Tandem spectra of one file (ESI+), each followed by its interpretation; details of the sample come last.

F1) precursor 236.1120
• 57.0341 : 8.5 [C3H5O+]
• 101.0601 : 22.0 [C5H9O2+]
• 105.0335 : 8.9 [C7H5O+]
• 113.9640 : 30.7
• 150.9837 : 20.8
• 159.0649 : 100.0 [C7H11O4+ loss of C2H7NO2]
• 163.0054 : 7.8
• 179.1062 : 11.1
• 180.1104 : 6.8
• 191.0376 : 8.5
• 194.9406 : 10.1
• 207.0314 : 9.8
• 212.9831 : 6.6
• 218.1099 : 10.0
Interpretation: Likely triacetin, CC(=O)OCC(COC(C)=O)OC(C)=O or a close isomer (C9H14O6, [M+NH4]+). (p = 0.75). RT = 0.6 min.
Candidates for C9H14O6 [M+NH4]+, with the chance of each: triacetin, CC(=O)OCC(COC(C)=O)OC(C)=O (0.37); 1,1-diacetyloxypropan-2-yl acetate, CC(=O)OC(C)C(OC(C)=O)OC(C)=O (0.08); something else (0.55)

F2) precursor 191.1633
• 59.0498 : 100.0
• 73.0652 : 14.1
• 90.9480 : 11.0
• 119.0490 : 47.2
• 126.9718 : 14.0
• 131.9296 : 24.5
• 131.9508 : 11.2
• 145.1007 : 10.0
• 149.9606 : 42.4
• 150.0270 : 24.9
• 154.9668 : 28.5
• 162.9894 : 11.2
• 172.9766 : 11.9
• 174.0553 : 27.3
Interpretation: Ion formula probably C10H23O3+. A better scan would help confirm this. Some main peaks are unassigned, so the spectrum may be mixed. RT = 0.6 min

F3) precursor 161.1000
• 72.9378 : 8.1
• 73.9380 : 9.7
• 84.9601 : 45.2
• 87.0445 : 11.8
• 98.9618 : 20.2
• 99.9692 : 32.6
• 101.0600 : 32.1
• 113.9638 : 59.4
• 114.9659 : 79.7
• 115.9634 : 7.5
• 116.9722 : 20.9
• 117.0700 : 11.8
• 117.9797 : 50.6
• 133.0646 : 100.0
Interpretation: No annotation. RT = 0.6 min

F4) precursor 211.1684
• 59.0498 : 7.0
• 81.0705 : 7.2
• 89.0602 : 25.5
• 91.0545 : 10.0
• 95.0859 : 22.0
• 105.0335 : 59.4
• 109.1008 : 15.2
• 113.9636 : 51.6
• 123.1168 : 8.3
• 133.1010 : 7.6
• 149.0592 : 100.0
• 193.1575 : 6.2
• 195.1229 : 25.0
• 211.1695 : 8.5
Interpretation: C13H23O2+; most likely C13H22O2 as [M+H]+. No structure assigned. Some main peaks are unassigned, so the spectrum may be mixed. RT = 0.7 min

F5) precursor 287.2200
• 63.0003 : 2.8
• 69.0704 : 40.4 [C5H9+]
• 83.0860 : 2.5
• 91.0544 : 3.1
• 95.0494 : 12.6 [C6H7O+]
• 98.9844 : 3.6
• 107.0492 : 29.9 [C7H7O+]
• 111.1168 : 42.2 [C8H15+]
• 119.0855 : 100.0 [C9H11+]
• 124.9994 : 2.7
• 135.0800 : 45.5 [C9H11O+]
• 160.9764 : 2.9
• 207.0309 : 2.1
• 224.9651 : 2.7
Interpretation: [M+H]+ of C16H30O4, probably 2,2,4-Trimethyl-1,3-pentadienol diisobutyrate, CC(C)C(=O)OCC(C)(C)C(OC(=O)C(C)C)C(C)C. (p = 0.81). RT = 0.7 min.
Candidates for C16H30O4 [M+H]+, with the chance of each: 2,2,4-Trimethyl-1,3-pentadienol diisobutyrate, CC(C)C(=O)OCC(C)(C)C(OC(=O)C(C)C)C(C)C (0.81); something else (0.19)

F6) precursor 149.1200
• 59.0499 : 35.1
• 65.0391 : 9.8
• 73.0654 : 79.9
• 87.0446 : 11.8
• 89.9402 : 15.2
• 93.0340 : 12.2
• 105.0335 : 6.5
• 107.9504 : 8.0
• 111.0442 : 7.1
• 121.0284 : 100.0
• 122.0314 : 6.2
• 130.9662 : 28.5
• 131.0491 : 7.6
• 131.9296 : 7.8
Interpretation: Not annotated. RT = 0.7 min

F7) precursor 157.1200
• 69.0704 : 63.2 [C5H9+ loss of C4H8O2]
• 81.0703 : 17.8 [C6H9+ loss of C3H8O2]
• 93.0702 : 31.2 [C7H9+ loss of C2H8O2]
• 95.0857 : 24.4 [C7H11+ loss of C2H6O2]
• 97.0651 : 27.4 [C6H9O+ loss of C3H8O]
• 97.1013 : 20.2 [C7H13+ loss of C2H4O2]
• 102.0913 : 17.7
• 106.9920 : 23.8
• 111.0804 : 26.8 [C7H11O+ loss of C2H6O]
• 111.9684 : 100.0
• 115.9642 : 29.9
• 121.1012 : 29.5 [C9H13+ loss of 2 H2O]
• 139.0751 : 24.5
• 139.1114 : 35.6 [C9H15O+ loss of H2O]
Interpretation: C9H17O2+; most likely C9H16O2 as [M+H]+. No structure assigned. (p = 0.98). RT = 0.7 min.
Candidates for C9H16O2 [M+H]+, with the chance of each: Delta-nonalactone, CCCCC1CCCC(=O)O1 (0.11); Hept-trans-2-en-1-yl acetate, CCCCC=CCOC(C)=O (0.07); Allyl hexanoate, C=CCOC(=O)CCCCC (0.07); hex-2-en-1-yl propanoate, CCCC=CCOC(=O)CC (0.04); something else (0.71)

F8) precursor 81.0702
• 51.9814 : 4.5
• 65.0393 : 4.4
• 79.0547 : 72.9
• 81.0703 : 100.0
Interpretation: Composition C6H9+; not identified further. A better scan would help confirm this. RT = 0.7 min

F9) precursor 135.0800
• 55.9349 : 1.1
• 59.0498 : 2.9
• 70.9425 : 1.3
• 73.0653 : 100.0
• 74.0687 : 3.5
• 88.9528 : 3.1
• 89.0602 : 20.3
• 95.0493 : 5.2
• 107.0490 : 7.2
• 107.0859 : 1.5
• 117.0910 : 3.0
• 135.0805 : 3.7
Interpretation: Composition C9H11O+; not identified further. RT = 0.7 min

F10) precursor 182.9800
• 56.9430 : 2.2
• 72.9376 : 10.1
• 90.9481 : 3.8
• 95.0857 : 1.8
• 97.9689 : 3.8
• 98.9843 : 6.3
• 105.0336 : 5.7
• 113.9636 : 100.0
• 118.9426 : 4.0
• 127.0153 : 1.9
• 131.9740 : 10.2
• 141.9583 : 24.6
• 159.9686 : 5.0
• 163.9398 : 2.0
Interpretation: Likely inorganic or metal-containing ion. (p = 0.80). RT = 0.7 min

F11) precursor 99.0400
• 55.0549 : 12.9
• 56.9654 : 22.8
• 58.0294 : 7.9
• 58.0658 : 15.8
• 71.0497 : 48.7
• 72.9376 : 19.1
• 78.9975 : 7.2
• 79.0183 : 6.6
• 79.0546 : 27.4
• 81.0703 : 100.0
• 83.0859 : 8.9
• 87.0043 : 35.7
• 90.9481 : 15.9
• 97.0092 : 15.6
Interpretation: No confident match or formula. RT = 0.7 min

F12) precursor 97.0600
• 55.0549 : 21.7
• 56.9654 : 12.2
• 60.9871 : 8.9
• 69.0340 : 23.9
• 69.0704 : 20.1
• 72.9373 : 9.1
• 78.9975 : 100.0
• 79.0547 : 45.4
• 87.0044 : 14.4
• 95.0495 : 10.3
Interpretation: No annotation. RT = 0.7 min

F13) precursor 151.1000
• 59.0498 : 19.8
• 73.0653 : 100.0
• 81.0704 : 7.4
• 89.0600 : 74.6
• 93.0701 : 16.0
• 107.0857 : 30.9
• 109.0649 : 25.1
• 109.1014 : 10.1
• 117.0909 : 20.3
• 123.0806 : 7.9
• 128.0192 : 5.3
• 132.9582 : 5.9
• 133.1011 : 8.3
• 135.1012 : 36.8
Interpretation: Fragments with one fitting formula: 109.1014 C8H13+, 107.0857 C8H11+, 93.0701 C7H9+, 81.0704 C6H9+. RT = 0.7 min

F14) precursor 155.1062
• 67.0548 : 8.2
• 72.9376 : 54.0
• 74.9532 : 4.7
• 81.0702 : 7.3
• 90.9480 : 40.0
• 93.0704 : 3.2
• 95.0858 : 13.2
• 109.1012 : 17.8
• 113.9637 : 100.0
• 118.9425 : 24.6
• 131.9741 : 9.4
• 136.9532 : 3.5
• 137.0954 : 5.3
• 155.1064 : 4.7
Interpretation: C9H15O2+; most likely C9H14O2 as [M+H]+. No structure assigned. Some main peaks are unassigned, so the spectrum may be mixed. RT = 0.7 min

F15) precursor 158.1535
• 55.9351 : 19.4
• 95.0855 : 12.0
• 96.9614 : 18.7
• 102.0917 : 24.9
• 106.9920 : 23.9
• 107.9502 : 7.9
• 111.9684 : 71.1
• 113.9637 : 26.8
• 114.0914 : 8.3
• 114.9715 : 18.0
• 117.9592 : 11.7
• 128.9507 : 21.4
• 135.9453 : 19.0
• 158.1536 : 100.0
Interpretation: Ion formula probably C9H20NO+. Some main peaks are unassigned, so the spectrum may be mixed. RT = 0.7 min

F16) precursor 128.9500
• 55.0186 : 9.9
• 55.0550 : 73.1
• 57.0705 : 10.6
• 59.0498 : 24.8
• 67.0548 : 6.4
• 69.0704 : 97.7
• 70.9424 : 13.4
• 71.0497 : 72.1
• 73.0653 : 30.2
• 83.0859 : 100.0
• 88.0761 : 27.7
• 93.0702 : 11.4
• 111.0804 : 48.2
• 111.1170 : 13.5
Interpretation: No confident match or formula. RT = 0.7 min

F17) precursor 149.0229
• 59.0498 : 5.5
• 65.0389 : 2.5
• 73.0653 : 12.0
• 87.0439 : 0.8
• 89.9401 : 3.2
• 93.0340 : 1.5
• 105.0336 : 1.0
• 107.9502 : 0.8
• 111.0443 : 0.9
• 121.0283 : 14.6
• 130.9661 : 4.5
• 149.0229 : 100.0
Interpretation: Composition C8H5O3+; not identified further. RT = 0.7 min

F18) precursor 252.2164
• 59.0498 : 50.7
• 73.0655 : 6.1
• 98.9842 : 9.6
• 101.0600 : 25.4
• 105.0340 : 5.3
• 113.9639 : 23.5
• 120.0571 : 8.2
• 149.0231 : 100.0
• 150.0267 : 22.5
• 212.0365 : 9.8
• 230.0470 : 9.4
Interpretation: Ion formula probably C12H30NO4+. This spectrum alone may not be enough to confirm it. Some main peaks are unassigned, so the spectrum may be mixed. RT = 0.7 min

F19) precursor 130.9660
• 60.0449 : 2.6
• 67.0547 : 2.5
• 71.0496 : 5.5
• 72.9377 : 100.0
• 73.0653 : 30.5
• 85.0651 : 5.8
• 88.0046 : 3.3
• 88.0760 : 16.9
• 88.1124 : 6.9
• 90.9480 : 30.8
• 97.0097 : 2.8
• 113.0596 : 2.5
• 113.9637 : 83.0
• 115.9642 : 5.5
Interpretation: Likely iron adduct ion: FeC2H5NO2+. (p = 0.97). RT = 0.8 min

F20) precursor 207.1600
• 59.0498 : 17.9 [C3H7O+]
• 72.9376 : 3.8
• 73.0653 : 100.0 [C4H9O+]
• 74.0687 : 1.4
• 90.9482 : 5.6
• 109.9983 : 1.1
• 116.9635 : 5.4
• 131.1067 : 2.1
• 131.9510 : 1.2
• 160.9891 : 6.7
• 166.9557 : 1.3
• 178.9999 : 10.2
• 188.9144 : 1.3
• 189.1644 : 1.4
Interpretation: C10H23O4+; most likely C10H22O4 as [M+H]+. No structure assigned. A better scan would help confirm this. (p = 0.85). RT = 0.8 min.
Candidates for C10H22O4 [M+H]+, with the chance of each: COCC(C)OCC(C)OCC(C)O (0.34); 2-[2-(2-methoxypropoxy)propoxy]propan-1-ol, COC(C)COC(C)COC(C)CO (0.07); 1-[2-(2-methoxypropoxy)propoxy]propan-2-ol, COC(C)COC(C)COCC(C)O (0.03); something else (0.56)

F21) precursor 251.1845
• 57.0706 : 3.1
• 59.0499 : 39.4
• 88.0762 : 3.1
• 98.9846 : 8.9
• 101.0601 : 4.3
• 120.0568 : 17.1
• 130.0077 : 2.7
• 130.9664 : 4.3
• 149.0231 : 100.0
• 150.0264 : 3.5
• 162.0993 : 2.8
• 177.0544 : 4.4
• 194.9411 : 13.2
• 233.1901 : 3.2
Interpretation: Ion formula probably C12H27O5+. This spectrum alone may not be enough to confirm it. Some main peaks are unassigned, so the spectrum may be mixed. RT = 0.8 min

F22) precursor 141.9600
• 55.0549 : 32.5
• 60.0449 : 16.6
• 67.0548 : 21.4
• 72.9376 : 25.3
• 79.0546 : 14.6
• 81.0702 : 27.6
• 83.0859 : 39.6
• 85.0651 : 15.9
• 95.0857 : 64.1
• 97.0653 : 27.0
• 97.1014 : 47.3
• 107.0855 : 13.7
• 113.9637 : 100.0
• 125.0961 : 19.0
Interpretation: No annotation. RT = 0.8 min

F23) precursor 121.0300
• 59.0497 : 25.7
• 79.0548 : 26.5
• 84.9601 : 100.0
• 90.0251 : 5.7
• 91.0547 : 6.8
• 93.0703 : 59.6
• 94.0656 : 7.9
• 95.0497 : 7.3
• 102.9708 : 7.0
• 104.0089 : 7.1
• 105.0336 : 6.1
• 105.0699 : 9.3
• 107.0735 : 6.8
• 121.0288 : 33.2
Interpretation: Ion formula probably C7H5O2+. Some main peaks are unassigned, so the spectrum may be mixed. RT = 0.8 min

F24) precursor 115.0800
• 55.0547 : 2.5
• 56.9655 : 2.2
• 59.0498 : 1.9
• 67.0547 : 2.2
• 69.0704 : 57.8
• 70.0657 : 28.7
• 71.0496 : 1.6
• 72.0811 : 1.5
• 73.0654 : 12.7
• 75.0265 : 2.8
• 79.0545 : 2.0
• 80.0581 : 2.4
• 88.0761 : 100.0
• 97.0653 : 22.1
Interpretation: No confident match or formula. RT = 0.8 min

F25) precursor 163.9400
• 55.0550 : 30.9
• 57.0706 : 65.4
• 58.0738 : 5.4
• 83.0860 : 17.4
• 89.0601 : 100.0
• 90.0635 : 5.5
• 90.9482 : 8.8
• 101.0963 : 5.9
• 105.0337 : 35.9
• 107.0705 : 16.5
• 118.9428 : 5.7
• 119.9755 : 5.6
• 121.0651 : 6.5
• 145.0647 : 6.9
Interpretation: No confident match or formula. RT = 0.8 min

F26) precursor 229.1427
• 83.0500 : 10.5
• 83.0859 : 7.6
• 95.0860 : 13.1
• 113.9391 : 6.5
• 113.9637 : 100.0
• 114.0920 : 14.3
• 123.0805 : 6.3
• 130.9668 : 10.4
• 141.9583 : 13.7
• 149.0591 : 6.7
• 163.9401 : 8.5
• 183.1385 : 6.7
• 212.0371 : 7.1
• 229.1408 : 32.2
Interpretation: Ion formula probably C10H22NaO4+. This ion alone may not settle the call. Some main peaks are unassigned, so the spectrum may be mixed. RT = 0.8 min

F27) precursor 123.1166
• 55.9350 : 21.0
• 67.0548 : 20.7 [C5H7+ loss of C4H8]
• 73.9454 : 18.4
• 79.0547 : 87.0 [C6H7+ loss of C3H8]
• 81.0704 : 100.0 [C6H9+ loss of C3H6]
• 86.9930 : 25.3
• 87.9448 : 4.8
• 89.0601 : 10.7
• 95.0496 : 20.3
• 95.0861 : 31.8 [C7H11+ loss of C2H4]
• 105.0037 : 7.8
• 105.0334 : 5.5
• 113.9338 : 5.7
• 123.1167 : 54.3 [precursor]
Interpretation: Ion formula probably C9H15+. May be an in-source fragment. (p = 0.83). RT = 0.8 min

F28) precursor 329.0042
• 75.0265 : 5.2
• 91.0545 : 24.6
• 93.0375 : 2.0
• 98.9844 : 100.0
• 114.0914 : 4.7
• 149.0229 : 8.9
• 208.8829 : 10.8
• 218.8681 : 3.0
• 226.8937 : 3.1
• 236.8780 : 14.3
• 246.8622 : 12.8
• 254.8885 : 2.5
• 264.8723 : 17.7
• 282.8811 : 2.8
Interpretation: Likely inorganic or metal-containing ion. A better scan would help confirm this. (p = 0.78). RT = 0.9 min

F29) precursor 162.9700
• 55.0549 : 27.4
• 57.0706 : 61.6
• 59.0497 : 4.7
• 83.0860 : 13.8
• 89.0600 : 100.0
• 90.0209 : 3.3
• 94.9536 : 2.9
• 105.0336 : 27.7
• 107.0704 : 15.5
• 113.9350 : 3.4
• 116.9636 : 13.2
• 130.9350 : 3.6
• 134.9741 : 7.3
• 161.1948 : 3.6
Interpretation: No annotation. RT = 0.9 min

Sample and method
Listed for the study as a whole: Bacteria, Fungi
Instrument: Q Exactive Plus
Study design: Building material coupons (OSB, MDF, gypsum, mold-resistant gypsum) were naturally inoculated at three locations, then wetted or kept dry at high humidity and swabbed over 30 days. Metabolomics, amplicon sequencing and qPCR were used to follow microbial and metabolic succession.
Material: building material coupon swab
Setting: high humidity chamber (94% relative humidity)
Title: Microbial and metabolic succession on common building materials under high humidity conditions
